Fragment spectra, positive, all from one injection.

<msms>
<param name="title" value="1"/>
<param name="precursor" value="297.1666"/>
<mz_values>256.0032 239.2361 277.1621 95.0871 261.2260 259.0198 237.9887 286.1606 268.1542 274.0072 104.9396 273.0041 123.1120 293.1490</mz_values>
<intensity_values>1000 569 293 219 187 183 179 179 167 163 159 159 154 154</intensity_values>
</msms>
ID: Losses from the precursor: HF to 277.1621. Retention time: 4.1 min.

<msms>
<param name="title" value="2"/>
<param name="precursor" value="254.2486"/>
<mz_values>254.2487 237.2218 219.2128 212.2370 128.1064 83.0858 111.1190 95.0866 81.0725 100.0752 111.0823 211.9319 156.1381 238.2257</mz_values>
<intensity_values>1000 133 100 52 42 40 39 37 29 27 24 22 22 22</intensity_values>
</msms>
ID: Probably FA 16:1 amide, C16H31NO, as [M+H]+. Retention time: 5.1 min.

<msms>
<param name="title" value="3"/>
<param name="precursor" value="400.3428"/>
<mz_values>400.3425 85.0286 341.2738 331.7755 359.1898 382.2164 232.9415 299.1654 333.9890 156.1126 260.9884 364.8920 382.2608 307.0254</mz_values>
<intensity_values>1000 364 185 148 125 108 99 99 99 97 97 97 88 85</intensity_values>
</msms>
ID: Tentative composition C23H46NO4+. Retention time: 4.5 min.

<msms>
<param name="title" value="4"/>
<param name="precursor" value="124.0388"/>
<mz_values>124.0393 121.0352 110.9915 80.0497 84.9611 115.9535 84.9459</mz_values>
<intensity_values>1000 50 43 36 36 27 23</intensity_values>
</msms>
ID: Tentative composition C6H6NO2+. A better scan would help confirm this. Retention time: 3.5 min.

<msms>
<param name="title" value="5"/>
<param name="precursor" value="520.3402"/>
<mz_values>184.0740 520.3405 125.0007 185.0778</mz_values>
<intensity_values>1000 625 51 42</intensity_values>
<ion>"C5H15NO4P+" "precursor" "C2H6O4P+" ""</ion>
</msms>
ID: Likely formula C26H50NO7P ([M+H]+, ion C26H51NO7P+). Likely class: Glycerophospholipids. (p = 0.97). Retention time: 3.7 min.

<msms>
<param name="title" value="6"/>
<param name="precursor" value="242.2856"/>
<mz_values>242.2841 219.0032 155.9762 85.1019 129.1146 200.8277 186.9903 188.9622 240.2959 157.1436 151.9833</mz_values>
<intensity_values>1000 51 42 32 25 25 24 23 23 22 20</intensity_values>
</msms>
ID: Tentative composition C16H36N+. Retention time: 5.0 min.

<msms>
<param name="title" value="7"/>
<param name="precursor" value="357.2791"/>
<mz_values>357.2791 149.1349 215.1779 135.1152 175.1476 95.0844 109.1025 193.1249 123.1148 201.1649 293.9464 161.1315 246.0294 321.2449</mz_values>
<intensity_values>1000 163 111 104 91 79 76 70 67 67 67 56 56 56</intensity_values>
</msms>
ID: Tentative composition C24H37O2+. Retention time: 3.5 min.

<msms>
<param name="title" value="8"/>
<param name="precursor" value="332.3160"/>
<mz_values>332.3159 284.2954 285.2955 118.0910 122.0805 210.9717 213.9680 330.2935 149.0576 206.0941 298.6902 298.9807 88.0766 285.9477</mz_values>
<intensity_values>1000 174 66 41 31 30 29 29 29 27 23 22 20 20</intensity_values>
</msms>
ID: Tentative composition C19H42NO3+. Retention time: 3.8 min.

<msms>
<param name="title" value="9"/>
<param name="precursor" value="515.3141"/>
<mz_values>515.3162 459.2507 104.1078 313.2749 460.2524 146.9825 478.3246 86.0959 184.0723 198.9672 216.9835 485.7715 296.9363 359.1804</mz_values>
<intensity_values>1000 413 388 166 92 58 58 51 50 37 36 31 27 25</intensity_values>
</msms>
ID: Losses from the precursor: C4H8 to 459.2507. Retention time: 4.2 min.

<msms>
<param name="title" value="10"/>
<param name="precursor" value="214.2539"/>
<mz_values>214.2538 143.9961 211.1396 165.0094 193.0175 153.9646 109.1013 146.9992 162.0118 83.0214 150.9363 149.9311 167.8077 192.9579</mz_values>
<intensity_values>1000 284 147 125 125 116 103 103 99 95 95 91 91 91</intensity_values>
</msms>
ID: Tentative composition C14H32N+. A better scan would help confirm this. Retention time: 3.5 min.

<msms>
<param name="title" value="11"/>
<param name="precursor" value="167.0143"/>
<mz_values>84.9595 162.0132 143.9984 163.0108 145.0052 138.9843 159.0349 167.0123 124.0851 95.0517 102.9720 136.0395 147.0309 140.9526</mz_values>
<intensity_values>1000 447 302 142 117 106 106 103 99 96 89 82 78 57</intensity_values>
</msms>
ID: Likely inorganic or metal-containing ion. A better scan would help confirm this. (p = 0.64). Retention time: 5.4 min.

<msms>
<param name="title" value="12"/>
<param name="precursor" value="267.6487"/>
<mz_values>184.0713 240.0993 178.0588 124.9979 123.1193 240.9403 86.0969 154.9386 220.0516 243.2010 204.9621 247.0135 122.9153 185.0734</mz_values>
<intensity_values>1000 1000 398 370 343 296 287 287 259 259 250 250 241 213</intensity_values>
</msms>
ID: Unassigned. Retention time: 4.0 min.

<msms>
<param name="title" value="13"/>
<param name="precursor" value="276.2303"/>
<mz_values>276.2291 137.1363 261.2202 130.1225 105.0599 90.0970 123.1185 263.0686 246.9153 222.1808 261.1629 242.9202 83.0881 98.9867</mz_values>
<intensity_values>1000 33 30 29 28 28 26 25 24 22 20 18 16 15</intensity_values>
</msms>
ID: The ion is C16H31NNaO+. This ion alone may not settle the call. Retention time: 5.2 min.

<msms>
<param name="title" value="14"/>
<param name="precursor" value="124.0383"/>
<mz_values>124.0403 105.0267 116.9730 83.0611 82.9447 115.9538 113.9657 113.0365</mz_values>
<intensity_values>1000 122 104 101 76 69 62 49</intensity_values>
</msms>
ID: Tentative composition C6H6NO2+. A better scan would help confirm this. Retention time: 5.7 min.

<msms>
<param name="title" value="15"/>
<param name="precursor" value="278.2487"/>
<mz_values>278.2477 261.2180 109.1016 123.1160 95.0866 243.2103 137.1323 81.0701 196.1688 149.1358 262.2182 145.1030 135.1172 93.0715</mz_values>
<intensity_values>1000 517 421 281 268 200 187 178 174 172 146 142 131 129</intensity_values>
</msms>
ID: Tentative composition C18H32NO+. Retention time: 4.9 min.

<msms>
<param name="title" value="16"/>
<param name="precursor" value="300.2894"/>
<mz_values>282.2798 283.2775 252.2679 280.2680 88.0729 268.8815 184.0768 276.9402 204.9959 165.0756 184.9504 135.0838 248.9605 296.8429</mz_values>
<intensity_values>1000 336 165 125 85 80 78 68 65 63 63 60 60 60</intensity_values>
<ion>"C18H36NO+ (H2O lost)" "" "C17H34N+ (CH4O2 lost)" "" "" "" "" "" "" "" "" "" "" ""</ion>
</msms>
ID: Likely formula C18H37NO2 ([M+H]+, ion C18H38NO2+). (p = 0.74). Retention time: 3.6 min.

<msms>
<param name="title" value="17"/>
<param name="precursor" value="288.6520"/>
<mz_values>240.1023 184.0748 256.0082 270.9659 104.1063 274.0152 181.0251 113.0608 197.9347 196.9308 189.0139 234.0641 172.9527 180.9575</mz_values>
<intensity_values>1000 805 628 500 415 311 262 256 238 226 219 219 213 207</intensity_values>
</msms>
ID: Unknown. Retention time: 3.9 min.

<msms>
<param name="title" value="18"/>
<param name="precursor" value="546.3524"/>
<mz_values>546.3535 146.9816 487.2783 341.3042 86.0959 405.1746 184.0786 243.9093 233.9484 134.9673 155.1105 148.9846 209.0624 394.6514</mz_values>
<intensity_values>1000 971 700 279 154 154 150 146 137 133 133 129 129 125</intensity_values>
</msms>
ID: A weak lead: LPC 18:0 or its isomer PC O-18:0, C26H54NO7P, [M+Na]+. Retention time: 4.9 min.

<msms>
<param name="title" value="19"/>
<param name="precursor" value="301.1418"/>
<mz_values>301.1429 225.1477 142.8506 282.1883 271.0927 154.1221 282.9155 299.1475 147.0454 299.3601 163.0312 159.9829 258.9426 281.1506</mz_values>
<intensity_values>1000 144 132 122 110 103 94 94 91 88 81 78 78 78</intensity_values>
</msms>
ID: The ion is C16H22NaO4+. This ion alone may not settle the call. Retention time: 4.7 min.

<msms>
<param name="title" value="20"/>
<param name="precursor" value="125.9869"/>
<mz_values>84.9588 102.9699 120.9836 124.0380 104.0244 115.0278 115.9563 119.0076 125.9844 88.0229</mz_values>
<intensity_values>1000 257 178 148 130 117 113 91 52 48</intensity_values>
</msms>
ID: Likely inorganic or metal-containing ion. (p = 0.80). Retention time: 5.4 min.

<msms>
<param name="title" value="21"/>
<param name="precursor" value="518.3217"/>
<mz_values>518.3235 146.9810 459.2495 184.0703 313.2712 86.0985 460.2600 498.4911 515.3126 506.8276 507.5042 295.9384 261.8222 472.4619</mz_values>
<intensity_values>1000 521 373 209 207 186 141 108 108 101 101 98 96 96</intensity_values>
<ion>"precursor" "C2H5NaO4P+" "C21H41NaO7P+ (C3H9N lost)" "" "C19H37O3+" "" "" "" "" "" "" "" "" ""</ion>
</msms>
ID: Likely formula C24H50NO7P ([M+Na]+, ion C24H50NNaO7P+). Likely class: Glycerophospholipids. (p = 0.77). Retention time: 4.0 min.

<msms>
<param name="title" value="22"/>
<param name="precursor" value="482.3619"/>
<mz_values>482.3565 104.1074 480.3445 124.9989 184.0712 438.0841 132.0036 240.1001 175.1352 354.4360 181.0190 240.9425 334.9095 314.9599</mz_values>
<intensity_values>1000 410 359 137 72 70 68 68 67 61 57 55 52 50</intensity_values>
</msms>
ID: Formula candidates: C24H53NO6P+, score 0.21. Retention time: 4.4 min.

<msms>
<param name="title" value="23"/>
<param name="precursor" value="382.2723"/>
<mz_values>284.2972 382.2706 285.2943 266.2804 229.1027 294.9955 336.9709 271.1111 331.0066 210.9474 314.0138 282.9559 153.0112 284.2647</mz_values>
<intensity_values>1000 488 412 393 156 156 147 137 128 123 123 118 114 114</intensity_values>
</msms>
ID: A weak lead: SPBP 18:0;O2, C18H40NO5P, [M+H]+. Retention time: 3.5 min.

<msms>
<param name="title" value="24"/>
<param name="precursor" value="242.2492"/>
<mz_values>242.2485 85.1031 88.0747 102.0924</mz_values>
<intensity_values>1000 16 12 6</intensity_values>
<ion>"precursor" "" "C4H10NO+" "C5H12NO+"</ion>
</msms>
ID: Likely formula C15H31NO ([M+H]+, ion C15H32NO+). (p = 0.81). Retention time: 5.5 min.

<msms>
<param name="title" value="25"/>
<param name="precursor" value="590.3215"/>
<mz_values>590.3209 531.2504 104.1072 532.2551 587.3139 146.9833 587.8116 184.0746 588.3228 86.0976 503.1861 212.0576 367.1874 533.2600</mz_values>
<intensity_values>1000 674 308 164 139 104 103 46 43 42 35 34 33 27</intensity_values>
<ion>"precursor" "C27H41NaO7P+ (C3H9N lost)" "C5H14NO+" "" "" "C4H4O4P+" "" "" "" "C5H12N+" "" "" "" ""</ion>
</msms>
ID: Probably LPC 22:6, C30H50NO7P, as [M+Na]+. (p = 0.81). Retention time: 3.9 min.

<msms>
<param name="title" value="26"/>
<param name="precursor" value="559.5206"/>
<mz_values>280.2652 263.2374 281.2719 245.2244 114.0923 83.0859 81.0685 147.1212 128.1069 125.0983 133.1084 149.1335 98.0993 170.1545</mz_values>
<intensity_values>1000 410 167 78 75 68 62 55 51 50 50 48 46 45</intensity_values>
<ion>"C18H34NO+" "C18H31O+" "" "" "C6H12NO+" "C6H11+" "C6H9+" "" "C7H14NO+" "" "" "C11H17+" "" "C10H20NO+"</ion>
</msms>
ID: Probably FA 18:2 amide, C18H33NO, as [2M+H]+. This ion alone may not settle the call. (p = 0.81). Retention time: 5.6 min.

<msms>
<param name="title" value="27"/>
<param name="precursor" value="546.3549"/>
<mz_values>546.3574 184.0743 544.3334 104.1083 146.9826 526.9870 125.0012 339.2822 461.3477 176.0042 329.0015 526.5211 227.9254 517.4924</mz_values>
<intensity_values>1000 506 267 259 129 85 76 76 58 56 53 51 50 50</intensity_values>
<ion>"precursor" "" "" "C5H14NO+" "" "" "" "" "" "" "" "" "" ""</ion>
</msms>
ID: Likely formula C28H52NO7P ([M+H]+, ion C28H53NO7P+). Likely class: Glycerophospholipids. (p = 0.74). Retention time: 4.2 min.

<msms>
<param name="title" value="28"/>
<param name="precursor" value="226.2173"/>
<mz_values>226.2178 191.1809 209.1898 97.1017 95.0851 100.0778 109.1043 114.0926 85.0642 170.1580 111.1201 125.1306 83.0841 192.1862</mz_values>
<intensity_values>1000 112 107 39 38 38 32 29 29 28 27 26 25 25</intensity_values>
<ion>"precursor" "C14H23+ (H2O + NH3 lost)" "C14H25O+ (NH3 lost)" "C7H13+" "C7H11+" "" "" "C6H12NO+" "C5H9O+" "" "" "" "" ""</ion>
</msms>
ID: A weak lead: FA 14:1 amide, C14H27NO, [M+H]+. (p = 0.58). Retention time: 4.1 min.

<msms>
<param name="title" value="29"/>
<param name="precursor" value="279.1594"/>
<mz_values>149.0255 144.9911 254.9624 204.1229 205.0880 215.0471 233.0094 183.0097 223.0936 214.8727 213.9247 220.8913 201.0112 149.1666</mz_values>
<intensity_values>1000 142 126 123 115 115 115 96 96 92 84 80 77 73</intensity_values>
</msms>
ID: Likely formula C16H22O4 ([M+H]+, ion C16H23O4+). Much of the strong signal is not assigned to this ion. Retention time: 4.7 min.

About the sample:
Organism: Mus musculus
Instrument: Bruker impact HD (Q-TOF)
Preparation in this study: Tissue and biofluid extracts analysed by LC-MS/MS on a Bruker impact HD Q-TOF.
Sample: time: embryonic day 17.5; material: serum; treatment: saline (vehicle control)
Study: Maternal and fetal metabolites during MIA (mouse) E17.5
